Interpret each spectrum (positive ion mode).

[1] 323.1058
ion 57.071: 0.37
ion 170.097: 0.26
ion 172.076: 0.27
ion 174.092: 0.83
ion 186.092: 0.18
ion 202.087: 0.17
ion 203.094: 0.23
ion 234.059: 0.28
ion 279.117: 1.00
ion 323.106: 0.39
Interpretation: Tentatively CN(C)c1cccc2c(S(=O)(=O)N(C)CC(=O)O)cccc12 or a related isomer (C15H18N2O4S, [M+H]+). Likely class: Naphthalenes. Elutes at 1375 s.
Peaks:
- 323.106 = C15H19N2O4S+ (precursor)
- 279.117 = C14H19N2O2S+ (loss of CO2)
- 234.059 = C12H12NO2S+ (loss of C3H7NO2)
- 203.094 = C12H13NO2+•
- 202.087 = C12H12NO2+ (loss of C3H7NO2S)
- 186.092 = C12H12NO+ (loss of C3H7NO3S)
- 172.076 = C11H10NO+ (loss of C4H9NO3S)
- 57.071 = C4H9+

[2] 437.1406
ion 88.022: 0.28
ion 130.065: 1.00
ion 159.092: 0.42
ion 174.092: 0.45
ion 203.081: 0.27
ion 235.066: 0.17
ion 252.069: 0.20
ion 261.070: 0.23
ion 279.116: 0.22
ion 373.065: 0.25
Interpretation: By mass alone: 159.092 C10H11N2+, 130.065 C9H8N+. Possible markers: 159.092 (tryptophan immonium), 130.065 (indole methylene). No confident formula. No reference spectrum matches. Elutes at 1371 s.

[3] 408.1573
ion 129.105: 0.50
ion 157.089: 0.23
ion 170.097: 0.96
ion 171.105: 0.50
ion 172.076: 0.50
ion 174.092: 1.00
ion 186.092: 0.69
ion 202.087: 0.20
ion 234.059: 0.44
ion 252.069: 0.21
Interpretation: Tentative composition C19H26N3O5S+. Elutes at 1374 s.
Peaks:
- 234.059 = C12H12NO2S+ (loss of C7H14N2O3)
- 202.087 = C12H12NO2+
- 186.092 = C12H12NO+
- 172.076 = C11H10NO+
- 157.089 = C11H11N+•

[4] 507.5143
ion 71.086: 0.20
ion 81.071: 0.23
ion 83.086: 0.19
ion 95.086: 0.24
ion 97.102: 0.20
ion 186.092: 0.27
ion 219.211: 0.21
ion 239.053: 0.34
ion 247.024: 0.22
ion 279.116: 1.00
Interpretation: By mass alone: 97.102 C7H13+, 95.086 C7H11+, 83.086 C6H11+, 81.071 C6H9+, 71.086 C5H11+. No confident formula. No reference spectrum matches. Elutes at 1372 s.

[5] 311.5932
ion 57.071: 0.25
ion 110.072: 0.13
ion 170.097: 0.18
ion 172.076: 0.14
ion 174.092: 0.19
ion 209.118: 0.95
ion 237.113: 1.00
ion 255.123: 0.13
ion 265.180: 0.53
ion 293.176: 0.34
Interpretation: By mass alone: 110.072 C5H8N3+, 57.071 C4H9+. No confident formula. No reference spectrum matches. Elutes at 1370 s.

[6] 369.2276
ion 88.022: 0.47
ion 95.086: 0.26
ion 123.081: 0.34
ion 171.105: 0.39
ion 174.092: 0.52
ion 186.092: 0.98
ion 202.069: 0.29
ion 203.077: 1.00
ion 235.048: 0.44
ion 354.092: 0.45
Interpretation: By mass alone: 123.081 C8H11O+, 95.086 C7H11+. No confident formula. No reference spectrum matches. Elutes at 1373 s.

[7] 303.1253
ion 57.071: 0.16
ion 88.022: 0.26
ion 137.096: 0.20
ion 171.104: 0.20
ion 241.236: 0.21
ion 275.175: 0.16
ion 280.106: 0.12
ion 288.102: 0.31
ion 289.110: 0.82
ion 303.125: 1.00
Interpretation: By mass alone: 57.071 C4H9+. No confident formula. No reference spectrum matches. Elutes at 1371 s.

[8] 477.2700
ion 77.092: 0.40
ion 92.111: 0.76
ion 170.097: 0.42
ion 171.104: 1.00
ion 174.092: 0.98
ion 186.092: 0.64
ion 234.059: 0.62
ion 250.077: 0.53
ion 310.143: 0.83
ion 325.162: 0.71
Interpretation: No confident formula. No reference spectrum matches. Elutes at 1372 s.

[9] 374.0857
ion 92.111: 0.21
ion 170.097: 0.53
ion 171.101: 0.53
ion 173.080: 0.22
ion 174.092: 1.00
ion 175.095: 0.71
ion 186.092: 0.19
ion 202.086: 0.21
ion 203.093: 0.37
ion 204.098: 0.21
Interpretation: No confident formula. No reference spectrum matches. Elutes at 1374 s.

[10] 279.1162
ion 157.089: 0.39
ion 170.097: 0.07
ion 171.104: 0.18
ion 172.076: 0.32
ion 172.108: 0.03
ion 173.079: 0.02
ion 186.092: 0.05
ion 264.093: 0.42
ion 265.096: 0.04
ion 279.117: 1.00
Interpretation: Tentatively 5-(dimethylamino)-N,N-dimethylnaphthalene-1-sulfonamide, CN(C)c1cccc2c(S(=O)(=O)N(C)C)cccc12 or a related isomer (C14H18N2O2S, [M+H]+). Likely class: Naphthalenes. Elutes at 1373 s.
Candidates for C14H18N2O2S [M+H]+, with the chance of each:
- 5-(dimethylamino)-N,N-dimethylnaphthalene-1-sulfonamide, CN(C)c1cccc2c(S(=O)(=O)N(C)C)cccc12, p=18%
- 5-(dimethylamino)-N-ethylnaphthalene-1-sulfonamide, CCNS(=O)(=O)c1cccc2c(N(C)C)cccc12, p=18%
- something else, p=64%
Peaks:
- 279.117 = C14H19N2O2S+ (precursor)
- 264.093 = C13H16N2O2S+•
- 186.092 = C12H12NO+ (loss of C2H7NOS)
- 172.076 = C11H10NO+ (loss of C3H9NOS)
- 157.089 = C11H11N+•

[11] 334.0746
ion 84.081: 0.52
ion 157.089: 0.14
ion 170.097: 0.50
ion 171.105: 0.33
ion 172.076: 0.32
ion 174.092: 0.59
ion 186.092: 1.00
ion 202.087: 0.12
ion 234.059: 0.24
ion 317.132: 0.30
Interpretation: Reads as calcium adduct ion (CaC12H21NO5Cl+). Elutes at 1371 s.

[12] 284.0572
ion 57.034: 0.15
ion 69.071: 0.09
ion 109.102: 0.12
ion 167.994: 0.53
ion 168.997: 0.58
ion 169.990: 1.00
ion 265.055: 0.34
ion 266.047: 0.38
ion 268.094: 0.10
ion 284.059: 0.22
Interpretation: Mass differences fit H2O to 266.047. By mass alone: 69.071 C5H9+, 57.034 C3H5O+. No confident formula. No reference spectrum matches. Elutes at 1375 s.

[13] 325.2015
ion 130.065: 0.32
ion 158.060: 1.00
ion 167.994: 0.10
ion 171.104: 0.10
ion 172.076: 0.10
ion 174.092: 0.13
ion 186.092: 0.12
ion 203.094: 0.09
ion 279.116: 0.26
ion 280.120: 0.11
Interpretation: By mass alone: 130.065 C9H8N+. Possible markers: 130.065 (indole methylene). No confident formula. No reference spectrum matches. Elutes at 1375 s.

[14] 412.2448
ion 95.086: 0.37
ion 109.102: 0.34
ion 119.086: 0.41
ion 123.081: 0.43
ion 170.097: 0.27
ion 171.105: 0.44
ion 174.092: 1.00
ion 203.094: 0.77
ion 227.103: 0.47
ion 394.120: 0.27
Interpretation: By mass alone: 123.081 C8H11O+, 119.086 C9H11+, 109.102 C8H13+, 95.086 C7H11+. No confident formula. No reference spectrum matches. Elutes at 1372 s.

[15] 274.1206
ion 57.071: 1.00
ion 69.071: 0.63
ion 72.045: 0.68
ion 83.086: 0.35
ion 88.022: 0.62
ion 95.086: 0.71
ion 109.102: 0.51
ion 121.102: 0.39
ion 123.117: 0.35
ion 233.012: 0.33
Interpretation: By mass alone: 123.117 C9H15+, 121.102 C9H13+, 109.102 C8H13+, 95.086 C7H11+, 83.086 C6H11+, 72.045 C3H6NO+, 69.071 C5H9+, 57.071 C4H9+. Formula candidates: C12H21NO4P+, score 0.34. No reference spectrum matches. Elutes at 1374 s.

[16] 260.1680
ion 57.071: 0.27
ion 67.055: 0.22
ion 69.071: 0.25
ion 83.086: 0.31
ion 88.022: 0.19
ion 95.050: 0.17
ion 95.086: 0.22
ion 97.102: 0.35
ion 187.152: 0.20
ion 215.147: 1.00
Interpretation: Tentative composition C13H26NO2S+. Elutes at 1374 s.
Peaks:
- 215.147 = C12H23OS+ (loss of CH3NO)
- 187.152 = C11H23S+ (loss of C2H3NO2)
- 97.102 = C7H13+ (loss of C6H13NO2S)
- 95.086 = C7H11+ (loss of C6H15NO2S)
- 95.050 = C6H7O+ (loss of C7H19NOS)
- 88.022 = C3H6NS+ (loss of C10H20O2)
- 83.086 = C6H11+ (loss of C7H15NO2S)
- 69.071 = C5H9+ (loss of C8H17NO2S)
- 67.055 = C5H7+ (loss of C8H19NO2S)
- 57.071 = C4H9+

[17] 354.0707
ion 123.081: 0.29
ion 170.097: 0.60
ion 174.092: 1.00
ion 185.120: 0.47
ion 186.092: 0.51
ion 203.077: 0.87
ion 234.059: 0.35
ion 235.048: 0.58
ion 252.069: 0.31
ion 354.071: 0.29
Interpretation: Reads as calcium adduct ion (CaC17H18N2O2S+). Elutes at 1369 s.

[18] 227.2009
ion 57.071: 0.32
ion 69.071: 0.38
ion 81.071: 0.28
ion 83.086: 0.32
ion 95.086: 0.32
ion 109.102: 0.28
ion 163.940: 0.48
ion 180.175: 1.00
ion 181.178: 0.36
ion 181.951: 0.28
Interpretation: The ion is C14H27O2+. Elutes at 1368 s.
Peaks:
- 109.102 = C8H13+ (loss of C6H14O2)
- 95.086 = C7H11+ (loss of C7H16O2)
- 83.086 = C6H11+ (loss of C8H16O2)
- 81.071 = C6H9+ (loss of C8H18O2)
- 69.071 = C5H9+ (loss of C9H18O2)
- 57.071 = C4H9+ (loss of C10H18O2)

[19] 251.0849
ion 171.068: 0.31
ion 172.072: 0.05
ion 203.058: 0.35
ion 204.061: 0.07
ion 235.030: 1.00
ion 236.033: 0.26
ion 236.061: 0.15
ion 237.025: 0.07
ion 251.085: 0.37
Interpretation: The ion is C12H15N2O2S+. A better scan would help confirm this. Elutes at 1368 s.

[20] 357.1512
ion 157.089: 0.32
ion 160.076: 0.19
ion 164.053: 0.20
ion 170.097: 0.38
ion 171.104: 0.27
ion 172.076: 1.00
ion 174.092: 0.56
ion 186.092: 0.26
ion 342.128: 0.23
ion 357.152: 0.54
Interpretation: No confident formula. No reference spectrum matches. Elutes at 1374 s.

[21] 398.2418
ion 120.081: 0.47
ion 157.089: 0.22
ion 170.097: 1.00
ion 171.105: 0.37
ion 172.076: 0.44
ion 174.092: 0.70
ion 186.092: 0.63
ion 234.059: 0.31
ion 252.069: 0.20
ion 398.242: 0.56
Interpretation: [M+Na]+ of C21H33N3O3, probably CC(C)(C)C(=O)Nc1cc(NC(=O)C(C)(C)C)cc(NC(=O)C(C)(C)C)c1. Another ion of the same compound would help confirm this. Elutes at 1373 s.
Peaks:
- 398.242 = C21H33N3NaO3+ (precursor)
- 186.092 = C12H12NO+
- 172.076 = C11H10NO+
- 157.089 = C11H11N+•
- 120.081 = C8H10N+

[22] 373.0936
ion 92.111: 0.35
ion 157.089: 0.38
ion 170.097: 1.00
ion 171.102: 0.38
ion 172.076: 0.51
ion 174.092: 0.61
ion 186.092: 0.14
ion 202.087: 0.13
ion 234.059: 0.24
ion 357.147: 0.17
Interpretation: C19H18NO5S+; most likely C19H17NO5S as [M+H]+. No structure assigned. The selected precursor is its M+1 isotope peak. Elutes at 1369 s.

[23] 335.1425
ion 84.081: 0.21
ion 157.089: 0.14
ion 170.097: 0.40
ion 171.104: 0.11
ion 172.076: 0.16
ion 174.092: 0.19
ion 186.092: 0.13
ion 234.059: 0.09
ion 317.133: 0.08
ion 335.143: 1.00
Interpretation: Tentatively 1-[5-(dimethylamino)naphthalen-1-yl]sulfonylpiperidin-3-ol, CN(C)c1cccc2c(S(=O)(=O)N3CCCC(O)C3)cccc12 or a related isomer (C17H22N2O3S, [M+H]+). Likely class: Naphthalenes. Elutes at 1368 s.
Candidates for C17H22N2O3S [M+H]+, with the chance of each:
- 1-[5-(dimethylamino)naphthalen-1-yl]sulfonylpiperidin-3-ol, CN(C)c1cccc2c(S(=O)(=O)N3CCCC(O)C3)cccc12, p=41%
- 1-[5-(dimethylamino)naphthalen-1-yl]sulfonylpiperidin-4-ol, CN(C)c1cccc2c(S(=O)(=O)N3CCC(O)CC3)cccc12, p=17%
- CN(C)c1cccc2c(S(=O)(=O)N3CCCC3CO)cccc12, p=4%
- something else, p=38%
Peaks:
- 335.143 = C17H23N2O3S+ (precursor)
- 317.133 = C17H21N2O2S+ (loss of H2O)
- 234.059 = C12H12NO2S+ (loss of C5H11NO)
- 186.092 = C12H12NO+ (loss of C5H11NO2S)
- 172.076 = C11H10NO+ (loss of C6H13NO2S)
- 157.089 = C11H11N+•
- 84.081 = C5H10N+

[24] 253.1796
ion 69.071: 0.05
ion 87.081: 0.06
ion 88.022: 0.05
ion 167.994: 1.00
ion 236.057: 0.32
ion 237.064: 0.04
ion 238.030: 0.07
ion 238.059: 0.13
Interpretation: C15H25O3+; most likely C15H24O3 as [M+H]+. No structure assigned. Some main peaks are unassigned, so the spectrum may be mixed. Elutes at 1373 s.

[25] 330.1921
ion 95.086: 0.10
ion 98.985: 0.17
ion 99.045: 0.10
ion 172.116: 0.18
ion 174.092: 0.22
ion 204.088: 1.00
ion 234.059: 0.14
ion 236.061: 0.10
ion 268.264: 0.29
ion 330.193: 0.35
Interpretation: Tentative composition C16H28NO6+. The call may need more than this one scan. Elutes at 1369 s.
Peaks:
- 330.193 = C16H28NO6+ (precursor)
- 204.088 = C8H14NO5+ (loss of C8H14O)
- 99.045 = C5H7O2+
- 95.086 = C7H11+

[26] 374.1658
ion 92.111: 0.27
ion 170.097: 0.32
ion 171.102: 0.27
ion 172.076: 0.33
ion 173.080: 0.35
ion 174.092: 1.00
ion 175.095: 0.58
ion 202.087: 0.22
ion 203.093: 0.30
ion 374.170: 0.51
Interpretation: No confident formula. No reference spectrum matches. Elutes at 1372 s.

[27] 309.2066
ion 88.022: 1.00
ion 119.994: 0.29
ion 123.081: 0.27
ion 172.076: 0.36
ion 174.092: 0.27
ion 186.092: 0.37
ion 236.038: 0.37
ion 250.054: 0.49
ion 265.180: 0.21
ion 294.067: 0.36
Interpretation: Tentative composition C18H29O4+. Some main peaks are unassigned, so the spectrum may be mixed. Elutes at 1373 s.

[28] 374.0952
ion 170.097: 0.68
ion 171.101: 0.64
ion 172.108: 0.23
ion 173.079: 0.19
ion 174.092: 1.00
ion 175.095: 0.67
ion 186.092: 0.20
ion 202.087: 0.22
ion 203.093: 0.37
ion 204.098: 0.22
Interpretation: No confident formula. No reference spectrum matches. Elutes at 1375 s.

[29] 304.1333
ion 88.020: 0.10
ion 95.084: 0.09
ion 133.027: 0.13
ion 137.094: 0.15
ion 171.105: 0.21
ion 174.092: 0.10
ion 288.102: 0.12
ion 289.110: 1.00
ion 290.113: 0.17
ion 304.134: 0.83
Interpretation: Tentative composition C20H18NO2+. Elutes at 1369 s.
Peaks:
- 304.134 = C20H18NO2+ (precursor)
- 289.110 = C19H15NO2+•

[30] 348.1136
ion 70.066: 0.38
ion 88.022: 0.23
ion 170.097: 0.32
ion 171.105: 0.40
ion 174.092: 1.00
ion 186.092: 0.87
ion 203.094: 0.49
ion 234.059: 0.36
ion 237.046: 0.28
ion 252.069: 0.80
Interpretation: By mass alone: 70.066 C4H8N+. Possible markers: 70.066 (proline immonium). No confident formula. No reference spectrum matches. Elutes at 1372 s.

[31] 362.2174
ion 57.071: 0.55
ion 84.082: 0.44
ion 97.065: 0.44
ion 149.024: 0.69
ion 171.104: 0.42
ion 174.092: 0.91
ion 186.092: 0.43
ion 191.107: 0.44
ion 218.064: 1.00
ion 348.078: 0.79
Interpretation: By mass alone: 97.065 C6H9O+, 84.082 C5H10N+, 57.071 C4H9+. Possible markers: 84.082 (lysine or pipecolate immonium). No confident formula. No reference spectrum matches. Elutes at 1375 s.

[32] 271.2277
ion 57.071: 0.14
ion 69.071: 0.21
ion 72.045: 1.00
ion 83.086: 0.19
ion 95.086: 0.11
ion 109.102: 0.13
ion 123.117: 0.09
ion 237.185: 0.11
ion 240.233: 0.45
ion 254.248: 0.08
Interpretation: By mass alone: 123.117 C9H15+, 109.102 C8H13+, 95.086 C7H11+, 83.086 C6H11+, 69.071 C5H9+, 57.071 C4H9+. No confident formula. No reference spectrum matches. Elutes at 1370 s.

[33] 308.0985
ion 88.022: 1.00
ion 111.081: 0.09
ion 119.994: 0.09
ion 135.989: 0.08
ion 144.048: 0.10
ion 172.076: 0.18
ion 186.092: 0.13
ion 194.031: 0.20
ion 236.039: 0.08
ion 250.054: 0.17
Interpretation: Formula candidates: C12H22NO4S2+, score 0.51. Top candidate: [M+H]+ of C12H21NO4S2. If C12H22NO4S2+: assigned ions: 194.031 C6H12NO2S2+, 186.092 C12H12NO+, 172.076 C11H10NO+, 144.048 C6H10NOS+, 135.989 C3H6NOS2+, 119.994 C3H6NS2+, 111.081 C7H11O+, 88.022 C3H6NS+. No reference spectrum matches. Elutes at 1369 s.

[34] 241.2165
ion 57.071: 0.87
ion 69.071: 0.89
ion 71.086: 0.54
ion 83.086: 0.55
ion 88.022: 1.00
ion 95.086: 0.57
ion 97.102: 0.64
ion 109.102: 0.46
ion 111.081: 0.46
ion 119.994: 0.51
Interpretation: The ion is C15H29O2+. Elutes at 1371 s.
Peaks:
- 111.081 = C7H11O+ (loss of C8H18O)
- 109.102 = C8H13+ (loss of C7H16O2)
- 97.102 = C7H13+ (loss of C8H16O2)
- 95.086 = C7H11+ (loss of C8H18O2)
- 83.086 = C6H11+ (loss of C9H18O2)
- 71.086 = C5H11+ (loss of C10H18O2)
- 69.071 = C5H9+ (loss of C10H20O2)
- 57.071 = C4H9+ (loss of C11H20O2)

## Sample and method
Source given for the study: environmental samples
Method: amino acid targeted analysis
Material: fracking fluid
Study: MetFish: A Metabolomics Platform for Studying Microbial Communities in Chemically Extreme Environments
